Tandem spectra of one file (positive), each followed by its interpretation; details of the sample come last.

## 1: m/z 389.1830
{"ms2": [[274.1203, 1000, "C14H16N3O3+"], [116.0719, 568, "C5H10NO2+"], [246.1236, 550, "C13H16N3O2+"], [389.1835, 322, "C19H25N4O5+ (precursor)"], [86.0965, 306, "C5H12N+"], [136.0755, 235, "C8H10NO+"], [387.2572, 226], [132.0820, 213, "C9H10N+"], [130.0629, 194], [229.1563, 194, "C11H21N2O3+"]]}
Annotation?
Likely formula C19H24N4O5 ([M+H]+, ion C19H25N4O5+). A better scan would help confirm this. Estimated probability 0.87. RT 149 s.
Ranked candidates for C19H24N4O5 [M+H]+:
- NC(CO)C(=O)NC(Cc1c[nH]c2ccccc12)C(=O)N1CCCC1C(=O)O 0.28
- NC(Cc1c[nH]c2ccccc12)C(=O)NC(CO)C(=O)N1CCCC1C(=O)O 0.04
- other 0.68

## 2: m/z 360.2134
{"ms2": [[360.2103, 1000, "C16H30N3O6+ (precursor)"], [229.1190, 870, "C10H17N2O4+"], [86.0954, 785, "C5H12N+"], [243.1342, 770, "C11H19N2O4+"], [120.0808, 625, "C8H10N+"], [221.1278, 607], [197.1305, 338, "C10H17N2O2+"], [215.1362, 331], [201.1264, 320, "C14H17O+"], [116.0710, 270, "C5H10NO2+"]]}
Best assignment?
Tentative composition C16H30N3O6+. Estimated probability 0.59. RT 139 s.

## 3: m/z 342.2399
{"ms2": [[227.1758, 1000, "C12H23N2O2+"], [116.0696, 998, "C5H10NO2+"], [86.0952, 586], [342.2381, 449, "C17H32N3O4+ (precursor)"], [199.1822, 384, "C11H23N2O+"], [229.1541, 306, "C11H21N2O3+"], [136.0764, 284, "C8H10NO+"], [243.1458, 265], [120.0804, 194, "C8H10N+"], [117.0744, 186]]}
Identity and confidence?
Likely formula C17H31N3O4 ([M+H]+, ion C17H32N3O4+). Estimated probability 0.75. RT 146 s.
Ranked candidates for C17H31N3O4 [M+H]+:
- Ile-Leu-Pro, CCC(C)C(N)C(=O)NC(CC(C)C)C(=O)N1CCCC1C(=O)O 0.15
- Leu-Ile-Pro, CCC(C)C(NC(=O)C(N)CC(C)C)C(=O)N1CCCC1C(=O)O 0.15
- Leu-Leu-Pro, CC(C)CC(N)C(=O)NC(CC(C)C)C(=O)N1CCCC1C(=O)O 0.14
- Ile-Ile-Pro, CCC(C)C(N)C(=O)NC(C(=O)N1CCCC1C(=O)O)C(C)CC 0.11
- other 0.45

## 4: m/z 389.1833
{"ms2": [[274.1213, 1000], [246.1283, 716, "C18H16N+"], [389.1805, 322, "C19H25N4O5+ (precursor)"], [116.0713, 314, "C5H10NO2+"], [182.0800, 257], [86.0956, 251, "C5H12N+"], [387.1597, 223], [387.2580, 190], [279.1313, 175], [285.1125, 158]]}
What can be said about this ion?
Likely formula C19H24N4O5 ([M+H]+, ion C19H25N4O5+). A better scan would help confirm this. Estimated probability 0.84. RT 150 s.
Ranked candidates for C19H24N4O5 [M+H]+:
- NC(CO)C(=O)NC(Cc1c[nH]c2ccccc12)C(=O)N1CCCC1C(=O)O 0.28
- NC(Cc1c[nH]c2ccccc12)C(=O)NC(CO)C(=O)N1CCCC1C(=O)O 0.04
- other 0.68

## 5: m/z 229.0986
{"ms2": [[229.0982, 1000, "C13H13N2O2+ (precursor)"], [183.0933, 394, "C12H11N2+ (CH2O2 lost)"], [184.0972, 55], [116.0703, 20], [86.0951, 18], [188.0705, 17, "C11H10NO2+ (C2H3N lost)"], [142.0643, 14], [132.1023, 10], [115.0548, 9], [185.0739, 8]]}
Which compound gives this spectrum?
Tentatively CC1=NC(C(=O)O)Cc2c1[nH]c1ccccc21 (C13H12N2O2, [M+H]+). A better scan would help confirm this. Estimated probability 0.56. RT 137 s.
Ranked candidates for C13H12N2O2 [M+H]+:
- CC1=NC(C(=O)O)Cc2c1[nH]c1ccccc21 0.56
- other 0.44

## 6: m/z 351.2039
{"ms2": [[351.2035, 1000, "C17H27N4O4+ (precursor)"], [123.0543, 583, "C6H7N2O+"], [229.1561, 511, "C11H21N2O3+"], [201.1234, 313, "C9H17N2O3+"], [173.1310, 268], [349.1802, 142], [84.0820, 109, "C5H10N+"], [218.0887, 97], [183.1499, 92, "C10H19N2O+"], [116.0691, 91]]}
Best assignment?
Likely formula C17H26N4O4 ([M+H]+, ion C17H27N4O4+). A better scan would help confirm this. Estimated probability 0.88. RT 132 s.

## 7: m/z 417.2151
{"ms2": [[417.2146, 1000, "C21H29N4O5+ (precursor)"], [173.0928, 406, "C7H13N2O3+"], [270.1471, 312], [116.0728, 158], [217.1338, 139, "C13H17N2O+"], [245.1250, 138, "C9H17N4O4+"], [86.0962, 130, "C5H12N+"], [120.0832, 125], [155.0819, 108, "C7H11N2O2+"], [339.2291, 102]]}
Best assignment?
Likely formula C21H28N4O5 ([M+H]+, ion C21H29N4O5+). Estimated probability 0.84. RT 142 s.
Ranked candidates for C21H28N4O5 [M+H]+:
- NC(Cc1ccccc1)C(=O)N1CCCC1C(=O)NCC(=O)N1CCCC1C(=O)O 0.20
- O=C(O)CNC(=O)C1CCCN1C(=O)C(Cc1ccccc1)NC(=O)C1CCCN1 0.10
- O=C(NC(Cc1ccccc1)C(=O)NCC(=O)N1CCCC1C(=O)O)C1CCCN1 (in silico) 0.05
- other 0.65

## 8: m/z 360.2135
{"ms2": [[360.2132, 1000, "C16H30N3O6+ (precursor)"], [221.1292, 998], [229.1195, 672, "C10H17N2O4+"], [243.1341, 658, "C11H19N2O4+"], [86.0955, 431, "C5H12N+"], [249.1249, 402, "C13H17N2O3+"], [120.0818, 362, "C8H10N+"], [116.0700, 279, "C5H10NO2+"], [231.1707, 197, "C11H23N2O3+"], [222.1344, 193]]}
What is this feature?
Tentative composition C16H30N3O6+. Estimated probability 0.59. RT 140 s.

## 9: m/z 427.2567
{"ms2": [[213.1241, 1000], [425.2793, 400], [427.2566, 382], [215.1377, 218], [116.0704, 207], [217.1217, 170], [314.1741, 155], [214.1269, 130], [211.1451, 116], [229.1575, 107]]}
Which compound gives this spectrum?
By mass alone: 116.0704 C5H10NO2+. RT 151 s.

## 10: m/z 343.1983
{"ms2": [[116.0701, 1000, "C5H10NO2+"], [309.1438, 785], [229.1557, 776, "C11H21N2O3+"], [227.1761, 768, "C12H23N2O2+"], [343.1976, 760, "C15H27N4O5+ (precursor)"], [86.0962, 427, "C5H12N+"], [326.1709, 425, "C15H24N3O5+ (NH3 lost)"], [239.1395, 293, "C12H19N2O3+"], [150.0556, 272, "C8H8NO2+"], [267.1427, 183]]}
Identity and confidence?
Tentative composition C15H27N4O5+. Estimated probability 0.84. RT 143 s.
Ranked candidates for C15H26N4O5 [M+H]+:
- Asn-Leu-Pro, CC(C)CC(NC(=O)C(N)CC(N)=O)C(=O)N1CCCC1C(=O)O 0.14
- Leu-Asn-Pro, CC(C)CC(N)C(=O)NC(CC(N)=O)C(=O)N1CCCC1C(=O)O 0.09
- Asn-Ile-Pro, CCC(C)C(NC(=O)C(N)CC(N)=O)C(=O)N1CCCC1C(=O)O 0.09
- Asn-Pro-Ile, CCC(C)C(NC(=O)C1CCCN1C(=O)C(N)CC(N)=O)C(=O)O 0.08
- other 0.60

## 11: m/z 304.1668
{"ms2": [[304.1680, 1000, "C16H22N3O3+ (precursor)"], [287.1398, 749, "C16H19N2O3+ (NH3 lost)"], [159.0914, 409, "C10H11N2+"], [157.1351, 227, "C8H17N2O+"], [205.0944, 225], [130.0658, 188, "C9H8N+"], [171.1130, 184, "C8H15N2O2+"], [146.0619, 170], [170.0625, 155], [203.1356, 155]]}
Which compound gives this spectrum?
Likely formula C16H21N3O3 ([M+H]+, ion C16H22N3O3+). Estimated probability 0.80. RT 141 s.
Ranked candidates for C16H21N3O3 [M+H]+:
- Val-trp, CC(C)C(N)C(=O)NC(Cc1c[nH]c2ccccc12)C(=O)O 0.13
- 2-(2-aminopentanoylamino)-3-(1H-indol-3-yl)propanoic acid, CCCC(N)C(=O)NC(Cc1c[nH]c2ccccc12)C(=O)O 0.09
- tryptophylvaline, CC(C)C(NC(=O)C(N)Cc1c[nH]c2ccccc12)C(=O)O 0.07
- CCCC(NC(=O)C(N)Cc1c[nH]c2ccccc12)C(=O)O (in silico) 0.03
- other 0.68

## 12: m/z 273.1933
{"ms2": [[273.1936, 1000, "C12H25N4O3+ (precursor)"], [214.1458, 329, "C11H20NO3+ (CH5N3 lost)"], [160.1091, 206, "C6H14N3O2+"], [168.1403, 201], [257.0847, 138], [137.0604, 59, "C8H9O2+"], [213.1620, 53, "C11H21N2O2+ (CH4N2O lost)"], [161.0593, 52], [255.1609, 52], [123.1174, 51, "C9H15+"]]}
Identity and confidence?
Likely formula C12H24N4O3 ([M+H]+, ion C12H25N4O3+). A better scan would help confirm this. Estimated probability 0.93. RT 135 s.
Ranked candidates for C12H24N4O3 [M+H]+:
- CCC(C)C(NC(=O)CCCCNC(=N)N)C(=O)O (in silico) 0.11
- CC(C)CC(NC(=O)CCCCNC(=N)N)C(=O)O (in silico) 0.07
- other 0.82

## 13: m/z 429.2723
{"ms2": [[429.2707, 1000, "C20H37N4O6+ (precursor)"], [217.1189, 271, "C9H17N2O4+"], [116.0692, 229], [86.0952, 157], [427.2547, 141], [314.2091, 137, "C15H28N3O4+"], [213.1613, 121, "C11H21N2O2+"], [314.1715, 105, "C14H24N3O5+"], [167.1522, 86], [195.1497, 72, "C11H19N2O+"]]}
Best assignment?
Likely formula C20H36N4O6 ([M+H]+, ion C20H37N4O6+). Estimated probability 0.90. RT 137 s.

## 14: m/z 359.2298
{"ms2": [[359.2290, 1000, "C16H31N4O5+ (precursor)"], [341.2205, 878, "C16H29N4O4+ (H2O lost)"], [201.1246, 752, "C9H17N2O3+"], [357.2043, 693], [86.0951, 687], [116.0696, 687], [132.1030, 585, "C6H14NO2+"], [243.1414, 502], [183.1135, 484, "C9H15N2O2+"], [245.1367, 477]]}
Identity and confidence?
Tentative composition C16H31N4O5+. Estimated probability 0.71. RT 133 s.
Ranked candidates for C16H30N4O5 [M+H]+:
- Leu-Asn-Leu, CC(C)CC(N)C(=O)NC(CC(N)=O)C(=O)NC(CC(C)C)C(=O)O 0.14
- Leu-Asn-Ile, CCC(C)C(NC(=O)C(CC(N)=O)NC(=O)C(N)CC(C)C)C(=O)O 0.08
- Leu-Gln-Val, CC(C)CC(N)C(=O)NC(CCC(N)=O)C(=O)NC(C(=O)O)C(C)C 0.06
- other 0.72

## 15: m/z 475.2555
{"ms2": [[475.2549, 1000, "C24H35N4O6+ (precursor)"], [197.1308, 447], [473.2370, 355], [259.1081, 353, "C14H15N2O3+"], [169.1341, 289, "C9H17N2O+"], [358.1765, 280, "C19H24N3O4+"], [360.1935, 218, "C19H26N3O4+"], [362.2103, 203, "C19H28N3O4+"], [261.1239, 201, "C14H17N2O3+"], [279.1328, 190]]}
Which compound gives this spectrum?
Likely formula C24H34N4O6 ([M+H]+, ion C24H35N4O6+). Estimated probability 0.94. RT 145 s.
Ranked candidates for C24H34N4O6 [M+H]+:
- CC(C)C(N)C(=O)N1CCCC1C(=O)NC(Cc1ccc(O)cc1)C(=O)N1CCCC1C(=O)O (in silico) 0.08
- CC(C)C(NC(=O)C1CCCN1C(=O)C(N)Cc1ccc(O)cc1)C(=O)N1CCCC1C(=O)O (in silico) 0.04
- CC(C)C(NC(=O)C1CCCN1)C(=O)NC(Cc1ccc(O)cc1)C(=O)N1CCCC1C(=O)O (in silico) 0.03
- other 0.85

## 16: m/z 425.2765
{"ms2": [[213.1243, 1000, "C10H17N2O3+"], [425.2759, 667, "C21H37N4O5+ (precursor)"], [116.0698, 206], [211.1055, 182, "C5H15N4O5+"], [213.1610, 118, "C11H21N2O2+"], [217.1180, 109, "C9H17N2O4+"], [423.2053, 106], [195.1480, 102, "C11H19N2O+"], [86.0963, 97, "C5H12N+"], [326.2110, 96]]}
What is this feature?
Tentative composition C21H37N4O5+. Estimated probability 0.71. RT 134 s.
Ranked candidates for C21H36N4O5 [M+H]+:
- CC(C)CC(N)C(=O)NC(C(=O)N1CCCC1C(=O)N1CCCC1C(=O)O)C(C)C 0.10
- CCC(C)C(N)C(=O)NC(C(=O)N1CCCC1C(=O)N1CCCC1C(=O)O)C(C)C (in silico) 0.03
- other 0.87

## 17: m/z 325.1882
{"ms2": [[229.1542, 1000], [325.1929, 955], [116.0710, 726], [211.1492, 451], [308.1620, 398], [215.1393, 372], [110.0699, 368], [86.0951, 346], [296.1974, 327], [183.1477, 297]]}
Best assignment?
Mass differences fit NH3 to 308.1620. By mass alone: 116.0710 C5H10NO2+. RT 139 s.

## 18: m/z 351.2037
{"ms2": [[123.0549, 1000, "C6H7N2O+"], [351.2044, 919, "C17H27N4O4+ (precursor)"], [236.1405, 880, "C12H18N3O2+"], [237.1443, 170], [208.1460, 105, "C11H18N3O+"], [116.0695, 70], [124.0578, 62], [136.0763, 56, "C8H10NO+"], [221.0916, 49, "C11H13N2O3+"], [235.1108, 47]]}
Identity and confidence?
Tentative composition C17H27N4O4+. Estimated probability 0.54. RT 144 s.

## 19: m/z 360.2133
{"ms2": [[221.1288, 1000], [229.1189, 789, "C10H17N2O4+"], [86.0957, 653, "C5H12N+"], [360.2121, 653, "C16H30N3O6+ (precursor)"], [243.1370, 464], [116.0697, 455, "C5H10NO2+"], [249.1252, 382, "C13H17N2O3+"], [120.0796, 346], [222.1299, 206], [201.1216, 177]]}
What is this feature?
Likely formula C16H29N3O6 ([M+H]+, ion C16H30N3O6+). A better scan would help confirm this. Estimated probability 0.90. RT 142 s.

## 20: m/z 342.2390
{"ms2": [[116.0698, 1000, "C5H10NO2+"], [342.2404, 574, "C17H32N3O4+ (precursor)"], [199.1812, 348, "C11H23N2O+"], [227.1745, 245, "C12H23N2O2+"], [86.0955, 232, "C5H12N+"], [225.1243, 181, "C11H17N2O3+"], [136.0720, 165, "C3H10N3O3+"], [126.0552, 141, "C6H8NO2+"], [204.1354, 112, "C8H18N3O3+"], [129.1064, 107]]}
Which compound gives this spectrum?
Tentative composition C17H32N3O4+. Estimated probability 0.60. RT 148 s.
Ranked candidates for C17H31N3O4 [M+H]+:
- Ile-Ile-Pro, CCC(C)C(N)C(=O)NC(C(=O)N1CCCC1C(=O)O)C(C)CC 0.18
- Ile-Leu-Pro, CCC(C)C(N)C(=O)NC(CC(C)C)C(=O)N1CCCC1C(=O)O 0.14
- Leu-Leu-Pro, CC(C)CC(N)C(=O)NC(CC(C)C)C(=O)N1CCCC1C(=O)O 0.12
- Leu-Ile-Pro, CCC(C)C(NC(=O)C(N)CC(C)C)C(=O)N1CCCC1C(=O)O 0.12
- other 0.44

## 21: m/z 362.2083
{"ms2": [[362.2082, 1000, "C19H28N3O4+ (precursor)"], [247.1449, 640, "C14H19N2O2+"], [120.0806, 393, "C8H10N+"], [263.1389, 362, "C14H19N2O3+ (C5H9NO lost)"], [116.0701, 252, "C5H10NO2+"], [248.1483, 105], [360.1917, 93], [230.1192, 86, "C14H16NO2+"], [264.1429, 84], [201.1396, 81, "C13H17N2+"]]}
What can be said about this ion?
Tentatively Val-Phe-Pro, CC(C)C(N)C(=O)NC(Cc1ccccc1)C(=O)N1CCCC1C(=O)O or a related isomer (C19H27N3O4, [M+H]+). Estimated probability 0.52. RT 151 s.

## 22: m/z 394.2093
{"ms2": [[166.0615, 1000, "C7H8N3O2+"], [394.2107, 972, "C18H28N5O5+ (precursor)"], [216.0882, 598], [279.1465, 424, "C13H19N4O3+"], [300.1094, 410], [392.1953, 409], [240.0885, 307, "C11H14NO5+"], [251.1515, 293, "C12H19N4O2+"], [116.0683, 219], [230.1061, 136]]}
Which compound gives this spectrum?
Likely formula C18H27N5O5 ([M+H]+, ion C18H28N5O5+). Estimated probability 0.70. RT 143 s.

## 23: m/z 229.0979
{"ms2": [[229.0985, 1000, "C13H13N2O2+ (precursor)"], [183.0926, 386, "C12H11N2+ (CH2O2 lost)"], [184.0976, 83], [168.0702, 23], [86.0962, 21], [115.0512, 19, "C4H7N2O2+"], [170.0573, 16], [144.0798, 16, "C10H10N+ (C3H3NO2 lost)"], [116.0594, 15], [151.1094, 13]]}
What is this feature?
Tentatively CC1=NC(C(=O)O)Cc2c1[nH]c1ccccc21 (C13H12N2O2, [M+H]+). A better scan would help confirm this. Estimated probability 0.56. RT 138 s.
Ranked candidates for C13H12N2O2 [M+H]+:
- CC1=NC(C(=O)O)Cc2c1[nH]c1ccccc21 0.56
- other 0.44

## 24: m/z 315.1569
{"ms2": [[116.0705, 1000, "C5H10NO2+"], [86.0964, 167, "C5H12N+"], [315.1530, 156, "C14H23N2O6+ (precursor)"], [313.1646, 130], [173.1330, 119, "C13H17+"], [145.0473, 101], [155.0792, 101], [172.0975, 99, "C8H14NO3+"], [273.1523, 97], [203.1265, 94, "C10H19O4+"]]}
What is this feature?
Likely formula C14H22N2O6 ([M+H]+, ion C14H23N2O6+). A better scan would help confirm this. Estimated probability 0.72. RT 145 s.

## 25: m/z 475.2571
{"ms2": [[475.2562, 1000, "C24H35N4O6+ (precursor)"], [197.1292, 383, "C10H17N2O2+"], [136.0763, 278, "C8H10NO+"], [169.1360, 192], [360.1945, 189, "C19H26N3O4+"], [215.1391, 147, "C10H19N2O3+"], [233.1307, 137, "C13H17N2O2+"], [473.2404, 122], [376.1865, 119, "C19H26N3O5+ (C5H9NO lost)"], [358.1762, 112, "C19H24N3O4+"]]}
What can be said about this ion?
Likely formula C24H34N4O6 ([M+H]+, ion C24H35N4O6+). A better scan would help confirm this. Estimated probability 0.91. RT 144 s.
Ranked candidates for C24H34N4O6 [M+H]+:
- CC(C)C(N)C(=O)N1CCCC1C(=O)NC(Cc1ccc(O)cc1)C(=O)N1CCCC1C(=O)O (in silico) 0.07
- CC(C)C(NC(=O)C1CCCN1C(=O)C(N)Cc1ccc(O)cc1)C(=O)N1CCCC1C(=O)O (in silico) 0.03
- CC(C)C(NC(=O)C1CCCN1)C(=O)NC(Cc1ccc(O)cc1)C(=O)N1CCCC1C(=O)O (in silico) 0.03
- other 0.87

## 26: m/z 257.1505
{"ms2": [[126.0542, 1000, "C6H8NO2+"], [211.1385, 666], [98.0598, 649, "C5H8NO+"], [257.1496, 524, "C12H21N2O4+ (precursor)"], [239.1397, 413, "C12H19N2O3+ (H2O lost)"], [212.1490, 234], [98.0970, 190, "C6H12N+"], [86.0950, 168], [165.0833, 158], [249.0365, 147]]}
Identity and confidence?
Likely formula C12H20N2O4 ([M+H]+, ion C12H21N2O4+). A better scan would help confirm this. Estimated probability 0.76. RT 151 s.
Ranked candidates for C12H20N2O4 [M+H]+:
- 2-amino-3-(4-hexyl-3-oxo-1,2-oxazol-5-yl)propanoic acid, CCCCCCc1c(CC(N)C(=O)O)o[nH]c1=O 0.11
- CC=C(NC(C)=O)C(=O)NC(CC(C)C)C(=O)O (in silico) 0.03
- other 0.86

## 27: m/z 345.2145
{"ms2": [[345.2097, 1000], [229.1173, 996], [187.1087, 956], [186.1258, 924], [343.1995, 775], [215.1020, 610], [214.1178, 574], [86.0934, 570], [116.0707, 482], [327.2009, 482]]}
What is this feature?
Ranked ion formulas (unconfirmed): C15H29N4O5+ (score 0.28, explains 79%). By mass alone: 116.0707 C5H10NO2+. RT 137 s.

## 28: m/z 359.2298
{"ms2": [[117.0363, 1000], [359.2291, 812, "C16H31N4O5+ (precursor)"], [86.0961, 758, "C5H12N+"], [245.1302, 648, "C14H17N2O2+"], [183.1158, 615, "C14H15+"], [341.2220, 484, "C16H29N4O4+ (H2O lost)"], [242.1482, 456], [129.1042, 435], [243.1357, 385, "C11H19N2O4+"], [132.1022, 383, "C6H14NO2+"]]}
Best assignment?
Tentative composition C16H31N4O5+. Estimated probability 0.58. RT 132 s.
Ranked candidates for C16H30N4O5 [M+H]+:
- Leu-Asn-Ile, CCC(C)C(NC(=O)C(CC(N)=O)NC(=O)C(N)CC(C)C)C(=O)O 0.14
- Val-Gln-Ile, CCC(C)C(NC(=O)C(CCC(N)=O)NC(=O)C(N)C(C)C)C(=O)O 0.05
- Leu-Gln-Val, CC(C)CC(N)C(=O)NC(CCC(N)=O)C(=O)NC(C(=O)O)C(C)C 0.04
- other 0.77

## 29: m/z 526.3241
{"ms2": [[526.3237, 1000, "C25H44N5O7+ (precursor)"], [314.1712, 909, "C14H24N3O5+"], [217.1203, 442, "C9H17N2O4+"], [315.1699, 114, "C13H23N4O5+"], [213.1225, 104], [195.1173, 91, "C15H15+"], [523.2548, 91], [524.2580, 88], [120.0779, 87, "C3H10N3O2+"], [218.1245, 77]]}
Annotation?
Likely formula C25H43N5O7 ([M+H]+, ion C25H44N5O7+). Class: Polypeptides. A better scan would help confirm this. Estimated probability 0.92. RT 141 s.
Ranked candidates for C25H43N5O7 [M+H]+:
- CCC(C)C(NC(=O)C(N)C(C)C)C(=O)N1CCCC1C(=O)N1CCCC1C(=O)NC(C(=O)O)C(C)O (in silico) 0.09
- CC(C)CC(NC(=O)C(N)C(C)C)C(=O)N1CCCC1C(=O)N1CCCC1C(=O)NC(C(=O)O)C(C)O (in silico) 0.06
- other 0.85

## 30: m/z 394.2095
{"ms2": [[394.2096, 1000, "C18H28N5O5+ (precursor)"], [166.0621, 931, "C7H8N3O2+"], [279.1454, 659, "C13H19N4O3+"], [116.0699, 619], [226.1577, 578], [120.0815, 439, "C8H10N+"], [392.1797, 387], [392.2030, 370], [392.2312, 341], [157.0758, 295, "C10H9N2+"]]}
Identity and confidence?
Likely formula C18H27N5O5 ([M+H]+, ion C18H28N5O5+). A better scan would help confirm this. Estimated probability 0.70. RT 145 s.

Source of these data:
Source: Mus musculus
Mass spectrometer: maXis
Preparation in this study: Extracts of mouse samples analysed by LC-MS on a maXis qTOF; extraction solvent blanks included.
Genotype: Cd8a knockout
Model: MUP-uPA
Project: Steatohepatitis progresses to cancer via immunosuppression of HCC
